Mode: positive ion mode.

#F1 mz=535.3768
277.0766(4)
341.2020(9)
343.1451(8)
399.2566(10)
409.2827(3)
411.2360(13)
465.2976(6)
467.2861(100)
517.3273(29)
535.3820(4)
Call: Ion formula probably C35H51O4+. This scan alone may not settle the call. Much of the strong signal is not assigned to this ion. RT = 650 s

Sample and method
Source given for the study: soil microbial community
Mass spectrometer: LTQ Orbitrap Velos Pro
Study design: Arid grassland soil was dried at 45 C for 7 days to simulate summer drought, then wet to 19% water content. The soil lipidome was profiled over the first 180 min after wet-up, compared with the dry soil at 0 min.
Time: 180 min after wet-up
Material: arid grassland soil
Treatment: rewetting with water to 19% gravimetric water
Method: LC-MS/MS positive mode, reversed-phase lipidomics
Dataset: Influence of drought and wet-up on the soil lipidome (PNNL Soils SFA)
